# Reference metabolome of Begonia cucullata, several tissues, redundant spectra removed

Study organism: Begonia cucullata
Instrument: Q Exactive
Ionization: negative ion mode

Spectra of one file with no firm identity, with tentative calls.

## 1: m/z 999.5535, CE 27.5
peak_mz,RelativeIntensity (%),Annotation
71.014,21,C3H3O2-
83.050,5,C5H7O-
85.030,7,C4H5O2-
87.009,6,C3H3O3-
89.024,19,C3H5O3-
101.024,17,C4H5O3-
113.025,9,C5H5O3-
116.929,8,
119.035,5,C4H7O4-
125.025,6,C6H5O3-
125.097,6,C8H13O-
153.092,16,C9H13O2-
171.103,25,C9H15O3-
179.056,8,C6H11O6-
185.119,5,C10H17O3-
195.139,8,C12H19O2-
197.118,7,C11H17O3-
209.118,62,C12H17O3-
223.134,6,C13H19O3-
289.181,15,C18H25O3-
291.196,6,
293.212,100,C18H29O3-
294.216,5,
307.191,83,C18H27O4-
309.207,8,
325.202,40,C18H29O5-
327.217,4,
397.135,36,C15H25O12-
415.145,18,C15H27O13-
687.323,12,C33H51O15-
705.334,29,C33H53O16-
723.344,7,
912.474,7,
981.543,46,C51H81O18-
982.544,6,
999.553,21,C51H83O19- precursor
Tentative composition C51H83O19-. (p = 0.72)

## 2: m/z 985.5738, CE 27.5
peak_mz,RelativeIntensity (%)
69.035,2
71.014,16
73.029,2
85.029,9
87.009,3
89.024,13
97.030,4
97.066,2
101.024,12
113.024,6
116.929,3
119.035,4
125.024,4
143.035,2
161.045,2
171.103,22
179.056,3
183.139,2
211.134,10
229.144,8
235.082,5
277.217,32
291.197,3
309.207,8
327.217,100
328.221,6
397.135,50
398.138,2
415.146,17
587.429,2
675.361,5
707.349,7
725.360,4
By mass alone: 113.024 C5H5O3-, 101.024 C4H5O3-, 89.024 C3H5O3-, 85.029 C4H5O2-, 71.014 C3H3O2-. No confident formula. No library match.

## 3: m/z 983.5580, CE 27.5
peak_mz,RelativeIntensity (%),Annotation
71.014,42,C3H3O2-
73.029,6,C3H5O2-
83.014,5,C4H3O2-
83.050,5,C5H7O-
85.029,11,C4H5O2-
87.009,9,C3H3O3-
89.024,33,C3H5O3-
97.030,6,C5H5O2-
101.024,30,C4H5O3-
113.024,16,C5H5O3-
119.035,8,C4H7O4-
125.024,11,C6H5O3-
125.097,5,C8H13O-
143.035,5,C6H7O4-
153.092,21,C9H13O2-
161.045,7,C6H9O5-
171.103,32,C9H15O3-
179.056,8,C6H11O6-
185.119,4,C10H17O3-
197.118,8,C11H17O3-
209.118,57,C12H17O3-
235.082,9,C9H15O7-
277.217,100,C18H29O2-
289.181,16,C18H25O3-
307.191,93,C18H27O4-
325.202,50,C18H29O5-
379.125,7,C15H23O11-
397.135,87,C15H25O12-
415.145,19,C15H27O13-
675.362,6,C33H55O14-
687.323,11,C33H51O15-
705.334,14,C33H53O16-
896.477,6,
965.547,43,
966.552,6,
983.558,18,C51H83O18- precursor
Tentative composition C51H83O18-. (p = 0.77)

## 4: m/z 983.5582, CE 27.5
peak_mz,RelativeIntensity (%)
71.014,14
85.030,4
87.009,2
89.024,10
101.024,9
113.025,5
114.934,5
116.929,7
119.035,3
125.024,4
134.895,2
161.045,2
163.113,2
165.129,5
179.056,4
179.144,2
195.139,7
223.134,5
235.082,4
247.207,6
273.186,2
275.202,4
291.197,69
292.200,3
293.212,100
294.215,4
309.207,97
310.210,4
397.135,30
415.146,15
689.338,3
By mass alone: 101.024 C4H5O3-, 89.024 C3H5O3-, 71.014 C3H3O2-. No confident formula. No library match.

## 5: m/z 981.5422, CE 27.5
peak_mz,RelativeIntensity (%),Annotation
68.996,12,
71.014,34,C3H3O2-
85.030,8,C4H5O2-
87.009,6,C3H3O3-
89.024,31,C3H5O3-
96.960,7,
97.030,6,C5H5O2-
101.024,28,C4H5O3-
112.985,9,
113.025,16,C5H5O3-
116.929,11,
119.035,10,C4H7O4-
125.024,13,C6H5O3-
125.097,7,C8H13O-
126.905,70,
143.035,7,C6H7O4-
153.092,10,C9H13O2-
161.045,5,C6H9O5-
163.113,9,C11H15O-
179.056,11,C6H11O6-
197.118,17,C11H17O3-
207.103,5,C12H15O3-
209.118,71,C12H17O3-
235.082,8,C9H15O7-
277.217,90,C18H29O2-
287.166,16,C18H23O3-
305.176,89,C18H25O4-
323.186,23,C18H27O5-
379.124,6,
397.135,74,C15H25O12-
415.145,15,C15H27O13-
685.309,12,C33H49O15-
703.318,14,C33H51O16-
963.532,100,C51H79O17-
964.537,15,
981.541,23,C51H81O18- precursor
Tentative composition C51H81O18-. (p = 0.63)

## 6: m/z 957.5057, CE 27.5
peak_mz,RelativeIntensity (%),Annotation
69.034,3,
71.014,15,C3H3O2-
72.993,2,
75.009,4,
83.014,2,
85.030,3,
87.009,4,C3H3O3-
88.988,6,C2HO4-
89.024,12,C3H5O3-
97.029,2,
101.024,11,C4H5O3-
103.004,4,C3H3O4-
105.019,5,C3H5O4-
113.025,6,C5H5O3-
116.929,18,
117.929,3,
119.035,3,
125.024,4,
161.046,3,
179.056,4,
179.144,3,
195.139,15,C12H19O2-
205.123,7,C13H17O2-
223.134,64,C13H19O3-
235.082,4,C9H15O7-
275.202,5,C18H27O2-
293.212,100,C18H29O3-
294.216,5,
379.124,3,
397.135,36,C15H25O12-
415.146,15,C15H27O13-
603.265,7,
621.276,17,
673.341,4,
691.352,5,
897.487,9,C46H73O17-
Tentative composition C48H77O19-. (p = 0.76)

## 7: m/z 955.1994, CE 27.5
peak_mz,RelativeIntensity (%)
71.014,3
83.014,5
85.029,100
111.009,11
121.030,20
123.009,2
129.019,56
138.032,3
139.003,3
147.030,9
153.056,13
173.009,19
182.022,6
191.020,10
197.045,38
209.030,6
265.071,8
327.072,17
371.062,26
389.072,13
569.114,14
By mass alone: 153.056 C8H9O3-, 129.019 C5H5O4-, 111.009 C5H3O3-, 85.029 C4H5O2-. No confident formula. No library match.

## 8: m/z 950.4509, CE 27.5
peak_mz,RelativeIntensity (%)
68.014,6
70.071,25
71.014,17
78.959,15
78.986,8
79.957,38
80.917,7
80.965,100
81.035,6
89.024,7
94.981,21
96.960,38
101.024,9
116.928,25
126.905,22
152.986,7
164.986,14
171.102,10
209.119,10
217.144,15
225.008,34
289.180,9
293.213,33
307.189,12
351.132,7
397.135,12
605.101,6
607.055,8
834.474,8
By mass alone: 101.024 C4H5O3-, 89.024 C3H5O3-, 81.035 C5H5O-, 71.014 C3H3O2-. No confident formula. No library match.

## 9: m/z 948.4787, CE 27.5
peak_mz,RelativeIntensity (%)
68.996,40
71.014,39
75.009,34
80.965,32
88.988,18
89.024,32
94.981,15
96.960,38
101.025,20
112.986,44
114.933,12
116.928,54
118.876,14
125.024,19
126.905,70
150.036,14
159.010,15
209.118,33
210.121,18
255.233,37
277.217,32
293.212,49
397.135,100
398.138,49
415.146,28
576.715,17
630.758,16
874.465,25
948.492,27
By mass alone: 125.024 C6H5O3-, 101.025 C4H5O3-, 89.024 C3H5O3-, 75.009 C2H3O3-, 71.014 C3H3O2-. Commonly read as 89.024 (lactate), though other structures fit. No confident formula. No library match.

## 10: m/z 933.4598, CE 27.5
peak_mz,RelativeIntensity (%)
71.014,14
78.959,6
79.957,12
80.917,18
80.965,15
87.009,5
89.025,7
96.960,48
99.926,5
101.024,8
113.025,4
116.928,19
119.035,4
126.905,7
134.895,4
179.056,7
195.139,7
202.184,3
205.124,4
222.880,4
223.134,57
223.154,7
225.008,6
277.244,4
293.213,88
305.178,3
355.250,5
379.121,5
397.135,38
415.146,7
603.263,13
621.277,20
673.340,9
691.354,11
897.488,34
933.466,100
By mass alone: 101.024 C4H5O3-, 89.025 C3H5O3-, 87.009 C3H3O3-, 71.014 C3H3O2-. No confident formula. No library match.

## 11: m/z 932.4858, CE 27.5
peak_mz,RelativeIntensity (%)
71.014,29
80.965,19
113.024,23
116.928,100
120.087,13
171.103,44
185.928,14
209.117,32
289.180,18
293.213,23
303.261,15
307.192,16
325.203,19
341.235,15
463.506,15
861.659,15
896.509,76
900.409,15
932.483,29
Precursor loses HCl to 896.509. By mass alone: 113.024 C5H5O3-, 71.014 C3H3O2-. Commonly read as 113.024 (hexuronic acid or hexose fragment), though other structures fit. No confident formula. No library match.

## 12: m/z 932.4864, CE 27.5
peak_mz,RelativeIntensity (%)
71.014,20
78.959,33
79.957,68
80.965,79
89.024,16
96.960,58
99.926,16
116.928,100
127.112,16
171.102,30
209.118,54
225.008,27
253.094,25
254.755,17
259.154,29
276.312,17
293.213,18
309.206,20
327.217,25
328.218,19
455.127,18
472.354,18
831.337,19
By mass alone: 89.024 C3H5O3-, 71.014 C3H3O2-. Commonly read as 89.024 (lactate), though other structures fit. No confident formula. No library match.

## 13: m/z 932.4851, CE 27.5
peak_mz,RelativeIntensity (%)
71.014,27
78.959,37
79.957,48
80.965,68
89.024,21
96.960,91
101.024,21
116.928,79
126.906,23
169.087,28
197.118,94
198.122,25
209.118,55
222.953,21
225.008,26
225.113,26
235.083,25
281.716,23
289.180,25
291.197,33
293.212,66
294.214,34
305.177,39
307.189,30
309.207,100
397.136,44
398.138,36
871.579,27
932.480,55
By mass alone: 101.024 C4H5O3-, 71.014 C3H3O2-. No confident formula. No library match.

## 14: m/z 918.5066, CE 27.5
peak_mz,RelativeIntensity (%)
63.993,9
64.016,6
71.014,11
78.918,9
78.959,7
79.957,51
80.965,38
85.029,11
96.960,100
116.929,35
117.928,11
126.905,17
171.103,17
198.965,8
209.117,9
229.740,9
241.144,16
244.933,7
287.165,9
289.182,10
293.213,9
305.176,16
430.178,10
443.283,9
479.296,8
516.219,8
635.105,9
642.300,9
By mass alone: 171.103 C9H15O3-, 85.029 C4H5O2-, 71.014 C3H3O2-. No confident formula. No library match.

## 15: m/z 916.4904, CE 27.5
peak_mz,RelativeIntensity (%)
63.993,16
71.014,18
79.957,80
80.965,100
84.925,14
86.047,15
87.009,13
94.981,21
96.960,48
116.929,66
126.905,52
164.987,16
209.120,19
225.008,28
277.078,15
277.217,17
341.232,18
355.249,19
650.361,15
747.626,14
By mass alone: 87.009 C3H3O3-, 71.014 C3H3O2-. No confident formula. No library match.
